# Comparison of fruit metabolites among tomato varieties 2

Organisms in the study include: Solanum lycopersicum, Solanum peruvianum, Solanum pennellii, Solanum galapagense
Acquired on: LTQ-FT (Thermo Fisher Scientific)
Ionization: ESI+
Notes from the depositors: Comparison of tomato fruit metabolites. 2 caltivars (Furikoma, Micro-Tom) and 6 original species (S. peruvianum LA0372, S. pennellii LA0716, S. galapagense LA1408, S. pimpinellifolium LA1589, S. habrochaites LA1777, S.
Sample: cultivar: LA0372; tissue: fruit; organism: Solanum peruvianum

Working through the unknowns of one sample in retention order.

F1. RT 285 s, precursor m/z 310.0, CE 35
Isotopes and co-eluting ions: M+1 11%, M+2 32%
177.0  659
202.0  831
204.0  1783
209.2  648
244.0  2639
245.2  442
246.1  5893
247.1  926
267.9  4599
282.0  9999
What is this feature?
Likely inorganic or metal-containing ion. A better scan would help confirm this.

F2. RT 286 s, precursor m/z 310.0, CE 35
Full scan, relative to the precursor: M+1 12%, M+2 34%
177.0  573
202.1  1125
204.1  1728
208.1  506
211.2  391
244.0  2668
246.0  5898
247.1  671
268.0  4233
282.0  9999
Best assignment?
Likely inorganic or metal-containing ion. A better scan would help confirm this.

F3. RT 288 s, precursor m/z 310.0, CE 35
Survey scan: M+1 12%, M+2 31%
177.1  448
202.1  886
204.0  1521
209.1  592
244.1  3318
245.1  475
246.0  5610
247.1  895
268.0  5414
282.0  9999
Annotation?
Likely inorganic or metal-containing ion. A better scan would help confirm this.

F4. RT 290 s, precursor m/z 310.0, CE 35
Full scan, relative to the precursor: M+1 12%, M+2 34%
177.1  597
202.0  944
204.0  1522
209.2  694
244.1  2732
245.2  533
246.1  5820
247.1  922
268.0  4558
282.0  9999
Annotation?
Likely inorganic or metal-containing ion. A better scan would help confirm this.

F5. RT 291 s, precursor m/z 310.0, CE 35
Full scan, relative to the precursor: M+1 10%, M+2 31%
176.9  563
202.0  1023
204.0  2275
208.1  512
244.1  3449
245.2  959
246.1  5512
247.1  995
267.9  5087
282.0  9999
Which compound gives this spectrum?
Likely inorganic or metal-containing ion. A better scan would help confirm this.

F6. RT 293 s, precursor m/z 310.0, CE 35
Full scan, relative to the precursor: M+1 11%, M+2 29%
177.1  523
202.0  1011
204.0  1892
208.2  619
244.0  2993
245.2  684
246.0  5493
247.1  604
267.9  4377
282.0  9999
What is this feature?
Likely inorganic or metal-containing ion. A better scan would help confirm this.

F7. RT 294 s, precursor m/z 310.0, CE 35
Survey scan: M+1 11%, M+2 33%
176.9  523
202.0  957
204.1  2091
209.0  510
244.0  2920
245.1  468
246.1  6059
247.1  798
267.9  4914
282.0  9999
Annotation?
Likely inorganic or metal-containing ion.

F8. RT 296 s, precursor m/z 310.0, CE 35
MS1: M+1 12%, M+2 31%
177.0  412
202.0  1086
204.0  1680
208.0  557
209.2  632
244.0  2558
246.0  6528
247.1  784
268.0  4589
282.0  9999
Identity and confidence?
Likely inorganic or metal-containing ion. A better scan would help confirm this.

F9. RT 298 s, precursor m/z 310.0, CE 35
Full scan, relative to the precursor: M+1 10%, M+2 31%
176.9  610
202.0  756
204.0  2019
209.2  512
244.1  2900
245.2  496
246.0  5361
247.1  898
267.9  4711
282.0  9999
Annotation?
Likely inorganic or metal-containing ion. A better scan would help confirm this.

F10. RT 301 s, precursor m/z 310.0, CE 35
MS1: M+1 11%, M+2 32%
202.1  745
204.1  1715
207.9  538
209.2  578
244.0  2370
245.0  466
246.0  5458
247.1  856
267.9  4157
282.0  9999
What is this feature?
Likely inorganic or metal-containing ion. A better scan would help confirm this.

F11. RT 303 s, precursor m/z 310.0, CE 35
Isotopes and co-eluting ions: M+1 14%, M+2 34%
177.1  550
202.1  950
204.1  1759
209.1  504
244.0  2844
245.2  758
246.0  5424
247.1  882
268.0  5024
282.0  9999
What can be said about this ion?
Likely inorganic or metal-containing ion. A better scan would help confirm this.

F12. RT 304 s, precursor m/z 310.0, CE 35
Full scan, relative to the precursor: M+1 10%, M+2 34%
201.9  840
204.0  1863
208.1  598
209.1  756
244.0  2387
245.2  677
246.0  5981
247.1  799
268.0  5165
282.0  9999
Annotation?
Likely inorganic or metal-containing ion. A better scan would help confirm this.

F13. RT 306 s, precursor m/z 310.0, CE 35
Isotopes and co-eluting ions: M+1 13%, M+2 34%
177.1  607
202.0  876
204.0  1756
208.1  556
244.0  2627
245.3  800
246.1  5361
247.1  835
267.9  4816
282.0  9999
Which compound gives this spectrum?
Likely inorganic or metal-containing ion. A better scan would help confirm this.

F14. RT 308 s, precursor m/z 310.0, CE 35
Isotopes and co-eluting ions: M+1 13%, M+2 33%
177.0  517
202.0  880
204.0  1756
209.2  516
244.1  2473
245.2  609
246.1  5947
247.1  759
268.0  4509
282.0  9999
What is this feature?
Likely inorganic or metal-containing ion. A better scan would help confirm this.

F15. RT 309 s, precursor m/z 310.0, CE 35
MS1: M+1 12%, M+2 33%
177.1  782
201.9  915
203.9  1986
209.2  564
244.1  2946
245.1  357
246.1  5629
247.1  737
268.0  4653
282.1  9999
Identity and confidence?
Likely inorganic or metal-containing ion. A better scan would help confirm this.
